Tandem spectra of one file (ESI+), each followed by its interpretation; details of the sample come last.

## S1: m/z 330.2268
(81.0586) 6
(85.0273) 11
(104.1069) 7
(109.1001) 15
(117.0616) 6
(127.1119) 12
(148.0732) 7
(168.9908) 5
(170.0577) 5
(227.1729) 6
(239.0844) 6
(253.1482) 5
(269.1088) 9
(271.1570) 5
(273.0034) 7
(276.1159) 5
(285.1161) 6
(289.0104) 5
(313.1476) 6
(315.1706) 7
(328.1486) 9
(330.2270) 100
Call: Best ion formula, uncertain: C17H32NO5+. Observed at 4.8 min.

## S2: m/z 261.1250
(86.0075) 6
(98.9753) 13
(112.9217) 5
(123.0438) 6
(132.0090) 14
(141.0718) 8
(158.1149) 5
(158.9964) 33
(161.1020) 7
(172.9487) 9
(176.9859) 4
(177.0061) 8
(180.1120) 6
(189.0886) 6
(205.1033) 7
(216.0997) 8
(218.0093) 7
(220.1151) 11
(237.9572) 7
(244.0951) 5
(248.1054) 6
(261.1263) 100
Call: Best ion formula, uncertain: C11H21N2O3S+. A better scan would help confirm this. Observed at 4.9 min.

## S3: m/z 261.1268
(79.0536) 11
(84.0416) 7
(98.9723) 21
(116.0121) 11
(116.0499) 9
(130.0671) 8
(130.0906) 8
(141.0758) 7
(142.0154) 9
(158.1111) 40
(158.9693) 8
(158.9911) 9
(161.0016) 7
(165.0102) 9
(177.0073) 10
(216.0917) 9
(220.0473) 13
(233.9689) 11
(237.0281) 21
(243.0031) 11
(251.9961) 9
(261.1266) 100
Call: Best ion formula, uncertain: C11H21N2O3S+. A better scan would help confirm this. Observed at 4.8 min.

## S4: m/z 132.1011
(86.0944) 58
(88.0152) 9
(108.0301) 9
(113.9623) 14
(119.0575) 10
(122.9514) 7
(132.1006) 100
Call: Best ion formula, uncertain: C6H14NO2+. Observed at 5.0 min.

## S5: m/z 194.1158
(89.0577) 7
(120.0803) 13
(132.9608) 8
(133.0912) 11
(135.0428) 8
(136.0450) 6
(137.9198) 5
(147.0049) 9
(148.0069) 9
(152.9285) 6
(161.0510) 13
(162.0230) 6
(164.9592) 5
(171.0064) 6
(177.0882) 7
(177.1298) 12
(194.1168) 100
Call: Best ion formula, uncertain: C11H16NO2+. A better scan would help confirm this. Observed at 4.9 min.

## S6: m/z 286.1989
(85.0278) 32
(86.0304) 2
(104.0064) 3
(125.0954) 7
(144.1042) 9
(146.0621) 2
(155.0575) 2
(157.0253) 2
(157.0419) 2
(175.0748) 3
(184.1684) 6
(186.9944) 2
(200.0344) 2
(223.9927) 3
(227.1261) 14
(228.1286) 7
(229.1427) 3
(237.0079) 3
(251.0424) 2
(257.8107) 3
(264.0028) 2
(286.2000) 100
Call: Composition C15H28NO4+; not identified further. Likely class: Fatty Acyls. A better scan would help confirm this. Observed at 4.9 min.
Fragment ions: 85.0278 C4H5O2+ | 125.0954 C8H13O+ | 184.1684 C11H22NO+ | 227.1261 C12H19O4+ | 229.1427 C12H21O4+ | 286.2000 C15H28NO4+ (precursor)

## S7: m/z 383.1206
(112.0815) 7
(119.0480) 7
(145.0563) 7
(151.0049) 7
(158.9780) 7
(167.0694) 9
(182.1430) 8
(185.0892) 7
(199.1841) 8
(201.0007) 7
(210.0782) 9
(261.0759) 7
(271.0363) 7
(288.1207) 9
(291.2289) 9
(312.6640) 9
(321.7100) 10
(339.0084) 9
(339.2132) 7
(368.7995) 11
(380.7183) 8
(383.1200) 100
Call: Best ion formula, uncertain: C18H20N2NaO6+. Another ion of the same compound would help confirm this. Observed at 4.8 min.

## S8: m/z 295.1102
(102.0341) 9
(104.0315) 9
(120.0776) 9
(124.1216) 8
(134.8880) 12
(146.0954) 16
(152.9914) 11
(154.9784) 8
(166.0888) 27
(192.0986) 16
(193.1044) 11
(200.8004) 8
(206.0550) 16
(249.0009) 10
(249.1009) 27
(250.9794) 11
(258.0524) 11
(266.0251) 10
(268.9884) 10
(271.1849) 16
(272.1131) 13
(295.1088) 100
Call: Best ion formula, uncertain: C14H19N2O3S+. A better scan would help confirm this. Observed at 4.6 min.

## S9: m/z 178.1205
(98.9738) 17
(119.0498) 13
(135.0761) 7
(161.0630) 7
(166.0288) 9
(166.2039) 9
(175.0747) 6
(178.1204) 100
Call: Best ion formula, uncertain: C9H17NNaO+. Possibly formed in the source. Observed at 4.9 min.

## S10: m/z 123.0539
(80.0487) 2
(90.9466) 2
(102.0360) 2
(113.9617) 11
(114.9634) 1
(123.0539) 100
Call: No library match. No formula scored well. Losses from the precursor: HNCO to 80.0487. By mass alone: 80.0487 C5H6N+. Observed at 4.7 min.

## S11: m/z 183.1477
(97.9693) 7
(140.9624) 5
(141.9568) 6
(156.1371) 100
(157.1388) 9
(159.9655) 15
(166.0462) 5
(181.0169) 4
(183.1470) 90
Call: Likely formula C10H18N2O ([M+H]+, ion C10H19N2O+). A better scan would help confirm this. Observed at 4.9 min.
Fragment ions: 156.1371 C9H18NO+ | 183.1470 C10H19N2O+ (precursor)

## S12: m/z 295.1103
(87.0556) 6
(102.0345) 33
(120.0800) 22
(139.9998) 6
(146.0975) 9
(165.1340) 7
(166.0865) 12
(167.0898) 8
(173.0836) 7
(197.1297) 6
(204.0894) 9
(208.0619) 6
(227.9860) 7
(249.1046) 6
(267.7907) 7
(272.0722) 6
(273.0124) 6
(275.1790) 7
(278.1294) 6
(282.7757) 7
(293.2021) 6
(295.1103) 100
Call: Best ion formula, uncertain: C14H19N2O3S+. A better scan would help confirm this. Observed at 4.5 min.

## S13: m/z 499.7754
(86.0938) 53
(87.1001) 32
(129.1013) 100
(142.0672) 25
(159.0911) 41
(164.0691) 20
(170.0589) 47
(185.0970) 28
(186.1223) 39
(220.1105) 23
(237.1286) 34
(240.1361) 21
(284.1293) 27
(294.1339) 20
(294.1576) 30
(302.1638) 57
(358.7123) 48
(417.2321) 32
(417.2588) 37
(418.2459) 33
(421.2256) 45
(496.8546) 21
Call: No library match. No formula scored well. Observed at 4.8 min.

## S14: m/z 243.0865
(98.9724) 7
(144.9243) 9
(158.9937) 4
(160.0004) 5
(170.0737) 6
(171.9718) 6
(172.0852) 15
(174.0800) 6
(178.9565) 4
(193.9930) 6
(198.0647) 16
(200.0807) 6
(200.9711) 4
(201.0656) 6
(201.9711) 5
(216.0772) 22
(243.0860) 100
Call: Composition C12H11N4O2+; not identified further. Observed at 4.7 min.

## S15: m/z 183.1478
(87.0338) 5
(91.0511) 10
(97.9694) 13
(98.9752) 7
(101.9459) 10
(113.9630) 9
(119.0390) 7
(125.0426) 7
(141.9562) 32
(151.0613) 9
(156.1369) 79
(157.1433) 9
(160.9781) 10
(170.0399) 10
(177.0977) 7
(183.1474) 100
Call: Composition C10H19N2O+; not identified further. A better scan would help confirm this. Observed at 4.9 min.

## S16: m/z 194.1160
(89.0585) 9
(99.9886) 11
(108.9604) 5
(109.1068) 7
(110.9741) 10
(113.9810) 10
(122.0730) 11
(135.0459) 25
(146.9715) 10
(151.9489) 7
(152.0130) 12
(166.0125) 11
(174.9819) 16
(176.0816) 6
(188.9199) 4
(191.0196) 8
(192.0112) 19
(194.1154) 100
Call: Composition C11H16NO2+; not identified further. A better scan would help confirm this. Observed at 5.0 min.

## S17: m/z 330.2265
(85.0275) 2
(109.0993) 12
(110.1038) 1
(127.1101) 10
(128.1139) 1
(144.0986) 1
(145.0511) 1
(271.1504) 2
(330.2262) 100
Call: Best ion formula, uncertain: C17H32NO5+. A better scan would help confirm this. Observed at 5.0 min.

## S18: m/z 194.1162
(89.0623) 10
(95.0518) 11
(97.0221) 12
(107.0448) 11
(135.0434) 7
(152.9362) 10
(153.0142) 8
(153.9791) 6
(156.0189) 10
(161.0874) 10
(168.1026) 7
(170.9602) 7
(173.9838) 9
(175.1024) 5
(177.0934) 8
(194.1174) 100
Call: Best ion formula, uncertain: C11H16NO2+. A better scan would help confirm this. Observed at 5.0 min.

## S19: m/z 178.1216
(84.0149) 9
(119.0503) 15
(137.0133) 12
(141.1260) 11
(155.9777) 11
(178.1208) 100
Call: Composition C11H16NO+; not identified further. A better scan would help confirm this. Observed at 4.7 min.

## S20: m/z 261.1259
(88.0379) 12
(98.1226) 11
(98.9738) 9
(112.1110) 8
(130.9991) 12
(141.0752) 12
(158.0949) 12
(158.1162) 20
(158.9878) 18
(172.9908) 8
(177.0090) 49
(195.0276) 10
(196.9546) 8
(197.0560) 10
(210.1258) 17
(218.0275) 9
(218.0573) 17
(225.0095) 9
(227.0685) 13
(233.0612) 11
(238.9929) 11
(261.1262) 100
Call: Best ion formula, uncertain: C11H21N2O3S+. A better scan would help confirm this. Much of the strong signal is not assigned to this ion. Observed at 4.8 min.

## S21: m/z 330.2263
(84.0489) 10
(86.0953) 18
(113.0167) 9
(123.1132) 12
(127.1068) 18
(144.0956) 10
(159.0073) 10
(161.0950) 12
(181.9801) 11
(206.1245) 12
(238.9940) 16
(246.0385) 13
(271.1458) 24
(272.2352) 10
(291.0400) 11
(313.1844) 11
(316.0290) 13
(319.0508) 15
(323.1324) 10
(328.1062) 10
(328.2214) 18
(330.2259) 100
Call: Best ion formula, uncertain: C17H32NO5+. A better scan would help confirm this. Much of the strong signal is not assigned to this ion. Observed at 4.8 min.

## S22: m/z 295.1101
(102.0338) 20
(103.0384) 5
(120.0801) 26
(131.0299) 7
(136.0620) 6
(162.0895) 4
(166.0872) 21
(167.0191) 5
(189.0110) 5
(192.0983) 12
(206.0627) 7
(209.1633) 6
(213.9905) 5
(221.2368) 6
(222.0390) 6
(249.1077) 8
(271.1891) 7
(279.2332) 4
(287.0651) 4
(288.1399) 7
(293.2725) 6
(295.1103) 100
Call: Likely formula C14H18N2O3S ([M+H]+, ion C14H19N2O3S+). Observed at 4.6 min.

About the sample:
Organism: Mus musculus
Acquired on: maXis
Health: autism spectrum disorder model
Study: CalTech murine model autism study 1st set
